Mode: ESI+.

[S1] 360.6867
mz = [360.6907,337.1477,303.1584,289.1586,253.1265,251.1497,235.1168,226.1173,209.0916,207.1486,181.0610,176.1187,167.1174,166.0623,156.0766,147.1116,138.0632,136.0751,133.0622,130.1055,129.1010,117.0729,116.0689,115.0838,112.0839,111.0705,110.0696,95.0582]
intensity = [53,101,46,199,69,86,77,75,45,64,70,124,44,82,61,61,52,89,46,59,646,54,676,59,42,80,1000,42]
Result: By mass alone: 116.0689 C5H10NO2+, 115.0838 C5H11N2O+. It comes off at 3.2 min.

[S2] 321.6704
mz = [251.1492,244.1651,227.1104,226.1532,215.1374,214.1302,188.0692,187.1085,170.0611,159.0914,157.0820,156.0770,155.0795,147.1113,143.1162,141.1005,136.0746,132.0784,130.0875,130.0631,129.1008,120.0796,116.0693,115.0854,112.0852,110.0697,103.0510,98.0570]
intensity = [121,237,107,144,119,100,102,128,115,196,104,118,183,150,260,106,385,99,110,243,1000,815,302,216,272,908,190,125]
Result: By mass alone: 116.0693 C5H10NO2+, 115.0854 C5H11N2O+. It comes off at 3.8 min.

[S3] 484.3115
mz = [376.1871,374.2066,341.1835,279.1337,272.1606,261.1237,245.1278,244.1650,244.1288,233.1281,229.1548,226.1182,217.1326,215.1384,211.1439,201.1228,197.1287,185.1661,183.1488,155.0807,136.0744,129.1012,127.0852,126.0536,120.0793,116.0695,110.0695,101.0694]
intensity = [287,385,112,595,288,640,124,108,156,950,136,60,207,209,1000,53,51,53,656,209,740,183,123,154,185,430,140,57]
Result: By mass alone: 116.0695 C5H10NO2+, 101.0694 C4H9N2O+. It comes off at 4.5 min.

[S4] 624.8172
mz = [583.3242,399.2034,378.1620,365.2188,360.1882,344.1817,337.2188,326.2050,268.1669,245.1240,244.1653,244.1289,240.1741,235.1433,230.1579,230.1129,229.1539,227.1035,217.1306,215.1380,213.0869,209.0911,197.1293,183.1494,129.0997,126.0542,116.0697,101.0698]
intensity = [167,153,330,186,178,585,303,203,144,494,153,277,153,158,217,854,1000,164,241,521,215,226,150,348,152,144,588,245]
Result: By mass alone: 116.0697 C5H10NO2+, 101.0698 C4H9N2O+. It comes off at 6.6 min.

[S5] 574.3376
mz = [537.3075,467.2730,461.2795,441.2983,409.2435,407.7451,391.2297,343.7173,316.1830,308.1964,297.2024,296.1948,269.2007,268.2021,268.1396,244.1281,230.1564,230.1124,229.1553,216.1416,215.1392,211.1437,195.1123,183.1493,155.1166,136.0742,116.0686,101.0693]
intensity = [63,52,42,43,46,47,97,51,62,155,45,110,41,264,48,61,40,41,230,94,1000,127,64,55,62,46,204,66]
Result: By mass alone: 116.0686 C5H10NO2+, 101.0693 C4H9N2O+. It comes off at 6.8 min.

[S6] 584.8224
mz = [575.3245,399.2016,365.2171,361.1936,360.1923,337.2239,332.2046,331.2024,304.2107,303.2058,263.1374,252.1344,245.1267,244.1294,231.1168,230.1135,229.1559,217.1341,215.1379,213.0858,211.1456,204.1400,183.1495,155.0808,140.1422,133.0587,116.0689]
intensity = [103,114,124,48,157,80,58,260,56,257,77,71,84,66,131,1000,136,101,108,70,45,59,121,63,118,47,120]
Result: By mass alone: 140.1422 C9H18N+, 116.0689 C5H10NO2+. It comes off at 6.8 min.

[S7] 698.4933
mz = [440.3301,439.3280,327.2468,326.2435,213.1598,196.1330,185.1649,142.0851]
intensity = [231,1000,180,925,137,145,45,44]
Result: Likely formula C38H63N7O5 ([M+H]+, ion C38H64N7O5+). This scan alone may not settle the call. It comes off at 7.3 min.
Peaks:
- m/z 142.0851 C7H12NO2+
- m/z 185.1649 C10H21N2O+
- m/z 196.1330 C11H18NO2+

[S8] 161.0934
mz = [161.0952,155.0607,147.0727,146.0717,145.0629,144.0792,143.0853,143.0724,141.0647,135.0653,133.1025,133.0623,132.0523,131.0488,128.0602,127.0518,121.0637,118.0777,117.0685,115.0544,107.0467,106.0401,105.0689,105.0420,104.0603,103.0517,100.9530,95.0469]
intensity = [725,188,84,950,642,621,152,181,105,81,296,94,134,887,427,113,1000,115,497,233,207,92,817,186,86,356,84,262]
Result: Tentative composition C11H13O+. This scan alone may not settle the call. It comes off at 10.3 min.
Peaks:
- m/z 95.0469 C6H7O+ (loss of C5H6)
- m/z 103.0517 C8H7+ (loss of C3H6O)
- m/z 105.0689 C8H9+ (loss of C3H4O)
- m/z 107.0467 C7H7O+ (loss of C4H6)
- m/z 115.0544 C9H7+ (loss of C2H6O)
- m/z 117.0685 C9H9+ (loss of C2H4O)
- m/z 121.0637 C8H9O+ (loss of C3H4)
- m/z 127.0518 C10H7+ (loss of CH6O)
- m/z 131.0488 C9H7O+ (loss of C2H6)
- m/z 133.0623 C9H9O+ (loss of C2H4)
- m/z 143.0853 C11H11+ (loss of H2O)
- m/z 145.0629 C10H9O+ (loss of CH4)
- m/z 161.0952 C11H13O+ precursor

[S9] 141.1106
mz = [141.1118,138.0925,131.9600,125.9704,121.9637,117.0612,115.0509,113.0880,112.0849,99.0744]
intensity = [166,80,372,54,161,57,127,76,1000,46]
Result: Likely formula C6H12N4 ([M+H]+, ion C6H13N4+). It comes off at 14.3 min.
Peaks:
- m/z 112.0849 C5H10N3+ (loss of CH3N)
- m/z 141.1118 C6H13N4+ precursor
Possible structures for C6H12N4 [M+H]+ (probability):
- Methenamine, C1N2CN3CN1CN(C2)C3 (0.42)
- 1,3,5-triazatricyclo[3.3.1.03,7]nonan-7-amine, NC12CN3CN(CN1C3)C2 (0.05)
- 1,3,5,7-tetrazatricyclo[5.1.1.13,5]decane, C1N2CN1CN1CN(C1)C2 (0.03)
- other (0.50)

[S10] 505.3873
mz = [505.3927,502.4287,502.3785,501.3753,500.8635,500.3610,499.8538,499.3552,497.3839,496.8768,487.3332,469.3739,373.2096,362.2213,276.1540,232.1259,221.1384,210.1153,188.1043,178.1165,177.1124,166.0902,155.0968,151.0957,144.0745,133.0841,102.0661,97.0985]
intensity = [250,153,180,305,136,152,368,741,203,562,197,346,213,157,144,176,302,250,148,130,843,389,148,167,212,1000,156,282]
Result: By mass alone: 97.0985 C7H13+. It comes off at 14.5 min.

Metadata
Organisms in the study include: Xenorhabdus, Photorhabdus
MS platform: impact
Preparation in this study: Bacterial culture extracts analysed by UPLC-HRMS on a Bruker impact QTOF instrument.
Study: Xenorhabdus Photorhabdus GoetheUni
